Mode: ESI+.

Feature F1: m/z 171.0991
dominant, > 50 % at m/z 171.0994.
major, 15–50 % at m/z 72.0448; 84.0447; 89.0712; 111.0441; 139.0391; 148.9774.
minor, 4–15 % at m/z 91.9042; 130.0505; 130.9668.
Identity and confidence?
Small ions: 111.0441 C6H7O2+. Formula: undetermined. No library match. tR 71 s.

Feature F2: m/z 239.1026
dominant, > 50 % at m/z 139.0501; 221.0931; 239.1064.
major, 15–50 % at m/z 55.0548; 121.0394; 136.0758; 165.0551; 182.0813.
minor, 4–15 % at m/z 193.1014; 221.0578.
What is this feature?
Losses from the precursor: H2O to 221.0931. Ranked ion formulas (unconfirmed): C11H15N2O4+ (68% of fragment height). The first would be C11H14N2O4 as [M+H]+. If C11H15N2O4+: peaks explained: 221.0931 C11H13N2O3+, 182.0813 C9H12NO3+, 165.0551 C9H9O3+, 139.0501 C6H7N2O2+, 136.0758 C8H10NO+, 121.0394 C6H5N2O+, 55.0548 C4H7+. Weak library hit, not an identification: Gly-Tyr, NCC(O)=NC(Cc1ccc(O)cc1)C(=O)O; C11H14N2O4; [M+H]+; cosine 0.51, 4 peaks. tR 30 s.

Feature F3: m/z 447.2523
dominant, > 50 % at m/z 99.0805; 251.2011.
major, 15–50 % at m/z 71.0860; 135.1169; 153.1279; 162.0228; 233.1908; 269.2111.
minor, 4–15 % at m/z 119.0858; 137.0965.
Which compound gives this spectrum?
Small ions: 153.1279 C10H17O+, 137.0965 C9H13O+, 135.1169 C10H15+, 119.0858 C9H11+, 99.0805 C6H11O+, 71.0860 C5H11+. Formula: undetermined. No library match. tR 222 s.

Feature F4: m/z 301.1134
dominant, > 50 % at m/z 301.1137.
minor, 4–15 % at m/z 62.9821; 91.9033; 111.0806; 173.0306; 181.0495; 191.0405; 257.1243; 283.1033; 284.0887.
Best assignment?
Losses from the precursor: H2O to 283.1033, CO2 to 257.1243. Formula: undetermined. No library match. tR 158 s.

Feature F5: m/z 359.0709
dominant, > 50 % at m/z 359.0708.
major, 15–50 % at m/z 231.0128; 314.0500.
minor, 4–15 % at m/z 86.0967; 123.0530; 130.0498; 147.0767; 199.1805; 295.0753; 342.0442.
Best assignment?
Tentative composition C12H20N2NaO5S2+. This ion alone may not settle the call. Estimated probability 0.71. tR 31 s.
Assigned peaks: 359.0708 precursor | 342.0442 C12H17NNaO5S2+ | 314.0500 C11H17NNaO4S2+ | 231.0128 C7H12NaO3S2+ | 147.0767 C5H11N2O3+ | 130.0498 C5H8NO3+ | 123.0530 C4H8N2NaO+ | 86.0967 C5H12N+

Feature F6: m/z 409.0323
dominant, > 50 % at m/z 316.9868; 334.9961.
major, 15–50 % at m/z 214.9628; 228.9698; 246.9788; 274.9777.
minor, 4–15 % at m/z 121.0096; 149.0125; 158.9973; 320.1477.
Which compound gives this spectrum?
Tentative composition C18H14ClO9+. Estimated probability 0.55. tR 21 s.
Assigned peaks: 334.9961 C15H8ClO7+

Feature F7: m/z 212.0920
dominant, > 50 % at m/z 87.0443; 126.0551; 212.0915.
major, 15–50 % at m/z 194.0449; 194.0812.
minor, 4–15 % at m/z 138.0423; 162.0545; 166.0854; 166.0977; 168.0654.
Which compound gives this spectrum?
C10H14NO4+; most likely C10H13NO4 as [M+H]+. No structure assigned. Estimated probability 0.86. tR 25 s.
Possible structures for C10H13NO4 [M+H]+ (probability): 0.12 4-(3-hydroxy-2-methyl-4-oxo-1-pyridinyl)butanoic acid, Cc1c(O)c(=O)ccn1CCCC(=O)O | 0.04 4-[5-hydroxy-2-(hydroxymethyl)pyridin-1-ium-1-yl]butanoate, O=C([O-])CCC[n+]1cc(O)ccc1CO | 0.84 none of these
Assigned peaks: 212.0915 precursor | 194.0812 C10H12NO3+ | 168.0654 C8H10NO3+ | 162.0545 C9H8NO2+ | 126.0551 C6H8NO2+ | 87.0443 C4H7O2+

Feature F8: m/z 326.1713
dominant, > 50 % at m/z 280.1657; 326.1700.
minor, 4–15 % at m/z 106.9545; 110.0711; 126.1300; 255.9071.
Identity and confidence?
C15H24N3O5+; most likely C15H23N3O5 as [M+H]+. No structure assigned. Class: Carboxylic acids and derivatives. Estimated probability 0.79. tR 103 s.
Possible structures for C15H23N3O5 [M+H]+ (probability): 0.12 CCC1CCC2(CC1)NC(=O)N(CC(=O)NC(C)C(=O)O)C2=O | 0.03 CC(C)CC(NC(=O)CN1C(=O)NC(C)(C2CC2)C1=O)C(=O)O | 0.85 none of these
Assigned peaks: 326.1700 precursor | 280.1657 C14H22N3O3+ | 110.0711 C5H8N3+

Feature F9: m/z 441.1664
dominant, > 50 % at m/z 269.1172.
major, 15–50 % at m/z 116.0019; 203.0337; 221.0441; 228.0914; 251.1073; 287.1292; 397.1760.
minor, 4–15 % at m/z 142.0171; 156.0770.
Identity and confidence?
Probably not a sample metabolite as such: calcium adduct ion, CaC16H33O11+. Estimated probability 0.67. tR 157 s.

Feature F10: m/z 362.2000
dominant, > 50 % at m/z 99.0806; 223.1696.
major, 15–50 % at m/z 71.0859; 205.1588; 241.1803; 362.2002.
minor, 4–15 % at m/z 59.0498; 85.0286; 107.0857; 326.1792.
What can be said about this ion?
Ranked ion formulas (unconfirmed): C17H32NO5S+ (79% of fragment height). The first would be C17H31NO5S as [M+H]+. If C17H32NO5S+: main product ions: 326.1792 C17H28NO3S+, 241.1803 C14H25O3+, 223.1696 C14H23O2+, 205.1588 C14H21O+, 107.0857 C8H11+, 99.0806 C6H11O+, 85.0286 C4H5O2+, 71.0859 C5H11+, 59.0498 C3H7O+. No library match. tR 205 s.

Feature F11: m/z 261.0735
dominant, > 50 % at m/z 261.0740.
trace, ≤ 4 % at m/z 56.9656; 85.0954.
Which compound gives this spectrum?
Tentative composition C12H14NaO5+. A better scan would help confirm this. tR 171 s.

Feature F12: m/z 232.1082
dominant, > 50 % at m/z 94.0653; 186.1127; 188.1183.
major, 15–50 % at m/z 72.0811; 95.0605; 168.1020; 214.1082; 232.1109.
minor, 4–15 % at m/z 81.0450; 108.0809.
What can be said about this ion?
C12H14N3O2+; most likely C12H13N3O2 as [M+H]+. No structure assigned. Estimated probability 0.77. tR 23 s.
Assigned peaks: 232.1109 precursor | 188.1183 C11H14N3+ | 108.0809 C7H10N+ | 95.0605 C5H7N2+ | 94.0653 C6H8N+ | 81.0450 C4H5N2+ | 72.0811 C4H10N+

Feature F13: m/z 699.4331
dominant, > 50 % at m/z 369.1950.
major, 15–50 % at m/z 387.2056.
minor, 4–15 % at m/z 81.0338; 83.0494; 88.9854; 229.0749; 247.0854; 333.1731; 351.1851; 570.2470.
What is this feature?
Small ions: 83.0494 C5H7O+, 81.0338 C5H5O+. Formula: undetermined. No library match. tR 232 s.

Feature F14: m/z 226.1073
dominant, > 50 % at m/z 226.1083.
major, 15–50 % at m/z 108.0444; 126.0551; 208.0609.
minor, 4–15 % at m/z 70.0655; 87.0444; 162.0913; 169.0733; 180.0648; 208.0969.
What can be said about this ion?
C11H16NO4+; most likely C11H15NO4 as [M+H]+. No structure assigned. Estimated probability 0.79. tR 33 s.
Assigned peaks: 226.1083 precursor | 208.0969 C11H14NO3+ | 180.0648 C9H10NO3+ | 169.0733 C8H11NO3+• | 162.0913 C10H12NO+ | 126.0551 C6H8NO2+ | 108.0444 C6H6NO+ | 87.0444 C4H7O2+ | 70.0655 C4H8N+

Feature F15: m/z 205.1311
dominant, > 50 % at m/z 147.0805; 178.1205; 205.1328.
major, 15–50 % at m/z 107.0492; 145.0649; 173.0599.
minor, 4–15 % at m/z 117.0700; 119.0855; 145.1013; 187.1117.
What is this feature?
Tentative composition C10H18N2NaO+. A better scan would help confirm this. tR 179 s.

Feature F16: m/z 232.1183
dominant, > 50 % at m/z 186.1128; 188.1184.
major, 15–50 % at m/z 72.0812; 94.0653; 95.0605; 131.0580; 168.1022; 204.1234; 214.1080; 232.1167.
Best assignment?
C10H18NO5+; most likely C10H17NO5 as [M+H]+. No structure assigned. Class: Carboxylic acids and derivatives. Estimated probability 0.87. tR 21 s.
Possible structures for C10H17NO5 [M+H]+ (probability): 0.44 CC(C)C(C(=O)O)N1CC(O)CC1C(=O)O | 0.03 CC(=O)CC(C)NC(CCC(=O)O)C(=O)O (in silico) | 0.53 none of these
Assigned peaks: 232.1167 precursor | 214.1080 C10H16NO4+ | 204.1234 C9H18NO4+ | 186.1128 C9H16NO3+ | 168.1022 C9H14NO2+ | 94.0653 C6H8N+ | 72.0812 C4H10N+

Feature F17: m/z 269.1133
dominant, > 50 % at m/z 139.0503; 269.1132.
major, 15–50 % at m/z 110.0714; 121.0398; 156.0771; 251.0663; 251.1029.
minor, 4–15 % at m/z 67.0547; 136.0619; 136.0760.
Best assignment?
C12H17N2O5+; most likely C12H16N2O5 as [M+H]+. No structure assigned. Estimated probability 0.90. tR 23 s.
Assigned peaks: 269.1132 precursor | 251.1029 C12H15N2O4+ | 139.0503 C6H7N2O2+ | 136.0760 C8H10NO+ | 121.0398 C6H5N2O+ | 67.0547 C5H7+

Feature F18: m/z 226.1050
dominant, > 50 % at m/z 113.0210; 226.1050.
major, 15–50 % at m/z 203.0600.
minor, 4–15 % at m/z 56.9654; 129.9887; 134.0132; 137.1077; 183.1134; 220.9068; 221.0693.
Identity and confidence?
Tentative composition C9H17NNaO4+. tR 145 s.

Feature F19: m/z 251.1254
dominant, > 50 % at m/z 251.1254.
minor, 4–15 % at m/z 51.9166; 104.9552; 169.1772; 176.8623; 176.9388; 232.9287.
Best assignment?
Tentative composition C12H20NaO4+. Possibly formed in the source. tR 94 s.

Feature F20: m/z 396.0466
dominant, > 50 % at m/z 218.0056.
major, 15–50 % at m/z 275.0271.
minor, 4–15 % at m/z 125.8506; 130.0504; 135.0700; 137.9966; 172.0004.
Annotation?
Small ions: 130.0504 C5H8NO3+. Ranked ion formulas (unconfirmed): C16H12F2N3O5S+ (84% of fragment height). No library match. tR 30 s.

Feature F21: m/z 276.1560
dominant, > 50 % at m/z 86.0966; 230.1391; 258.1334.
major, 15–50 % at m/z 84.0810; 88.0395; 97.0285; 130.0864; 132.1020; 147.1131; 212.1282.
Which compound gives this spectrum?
Losses from the precursor: C5H7NO3 to 147.1131. Small ions: 147.1131 C6H15N2O2+, 132.1020 C6H14NO2+, 130.0864 C6H12NO2+, 97.0285 C5H5O2+, 88.0395 C3H6NO2+, 86.0966 C5H12N+, 84.0810 C5H10N+. Often a marker: 86.0966 (leucine or isoleucine immonium), 84.0810 (lysine or pipecolate immonium); isomers are possible. Formula: undetermined. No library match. tR 22 s.

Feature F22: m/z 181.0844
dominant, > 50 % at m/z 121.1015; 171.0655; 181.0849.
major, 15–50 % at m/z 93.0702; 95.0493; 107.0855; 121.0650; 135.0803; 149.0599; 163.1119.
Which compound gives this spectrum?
Small ions: 135.0803 C9H11O+, 121.1015 C9H13+, 121.0650 C8H9O+, 107.0855 C8H11+, 95.0493 C6H7O+, 93.0702 C7H9+. Formula: undetermined. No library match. tR 140 s.

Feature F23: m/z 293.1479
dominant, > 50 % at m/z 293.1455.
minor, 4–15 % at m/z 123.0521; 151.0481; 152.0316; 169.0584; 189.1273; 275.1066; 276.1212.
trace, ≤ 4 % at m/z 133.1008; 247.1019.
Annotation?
Losses from the precursor: NH3 to 276.1212. Ranked ion formulas (unconfirmed): C13H22N2NaO4+ (56% of fragment height). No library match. tR 174 s.

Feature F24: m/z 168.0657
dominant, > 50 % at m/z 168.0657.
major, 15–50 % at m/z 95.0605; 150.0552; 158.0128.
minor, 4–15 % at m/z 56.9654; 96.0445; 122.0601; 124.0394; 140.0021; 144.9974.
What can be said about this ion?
Composition C8H10NO3+; not identified further. tR 23 s.

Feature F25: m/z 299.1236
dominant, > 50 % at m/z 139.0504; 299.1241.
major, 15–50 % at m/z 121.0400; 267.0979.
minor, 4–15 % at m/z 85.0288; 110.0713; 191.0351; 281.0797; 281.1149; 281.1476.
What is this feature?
Tentative composition C13H19N2O6+. Estimated probability 0.54. tR 25 s.
Assigned peaks: 299.1241 precursor | 267.0979 C12H15N2O5+ | 191.0351 C10H7O4+ | 139.0504 C6H7N2O2+ | 121.0400 C6H5N2O+ | 85.0288 C4H5O2+

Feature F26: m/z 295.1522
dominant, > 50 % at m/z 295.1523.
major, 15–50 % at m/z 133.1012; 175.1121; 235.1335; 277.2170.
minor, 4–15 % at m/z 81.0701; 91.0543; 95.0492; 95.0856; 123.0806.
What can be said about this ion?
Tentative composition C14H24NaO5+. This ion alone may not settle the call. Estimated probability 0.81. tR 238 s.
Assigned peaks: 295.1523 precursor | 235.1335 C14H19O3+ | 175.1121 C12H15O+ | 133.1012 C10H13+ | 123.0806 C8H11O+ | 95.0856 C7H11+ | 95.0492 C6H7O+ | 91.0543 C7H7+ | 81.0701 C6H9+

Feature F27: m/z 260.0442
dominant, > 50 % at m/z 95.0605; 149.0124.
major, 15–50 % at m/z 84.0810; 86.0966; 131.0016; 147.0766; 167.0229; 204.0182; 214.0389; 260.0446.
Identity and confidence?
Losses from the precursor: CH2O2 to 214.0389, C5H7NO3 to 131.0016. Small ions: 95.0605 C5H7N2+, 84.0810 C5H10N+. Often a marker: 84.0810 (lysine or pipecolate immonium); isomers are possible. Formula: undetermined. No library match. tR 21 s.

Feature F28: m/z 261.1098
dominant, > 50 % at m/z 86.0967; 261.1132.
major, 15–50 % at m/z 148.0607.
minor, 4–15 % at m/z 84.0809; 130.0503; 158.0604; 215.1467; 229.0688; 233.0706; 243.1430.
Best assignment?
Small ions: 148.0607 C5H10NO4+, 130.0503 C5H8NO3+, 86.0967 C5H12N+, 84.0809 C5H10N+. Often a marker: 86.0967 (leucine or isoleucine immonium); isomers are possible. Formula: undetermined. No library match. tR 29 s.

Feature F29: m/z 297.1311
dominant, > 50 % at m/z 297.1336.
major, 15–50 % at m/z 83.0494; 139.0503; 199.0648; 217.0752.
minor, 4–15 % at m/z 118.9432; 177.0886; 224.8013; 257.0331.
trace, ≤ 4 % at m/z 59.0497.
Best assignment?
Small ions: 139.0503 C6H7N2O2+, 83.0494 C5H7O+, 59.0497 C3H7O+. Formula: undetermined. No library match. tR 42 s.

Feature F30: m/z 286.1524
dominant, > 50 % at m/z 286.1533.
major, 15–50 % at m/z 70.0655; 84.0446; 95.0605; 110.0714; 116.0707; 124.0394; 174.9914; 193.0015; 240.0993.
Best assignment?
Small ions: 124.0394 C6H6NO2+, 116.0707 C5H10NO2+, 110.0714 C5H8N3+, 95.0605 C5H7N2+, 84.0446 C4H6NO+, 70.0655 C4H8N+. Often a marker: 110.0714 (histidine immonium), 84.0446 (glutamate or glutamine fragment), 70.0655 (proline immonium); isomers are possible. Formula: undetermined. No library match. tR 22 s.

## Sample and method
Organism or sample type: Homo sapiens
MS platform: Q Exactive
Method: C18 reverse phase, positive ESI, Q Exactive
Clinical group: Staphylococcus aureus device infection
Material: skin swab
Time: day 3
Extract: ethanol-water (1:1)
Treatment: bacteriophage therapy with antibiotics
Project: Bacteriophage
Keywords: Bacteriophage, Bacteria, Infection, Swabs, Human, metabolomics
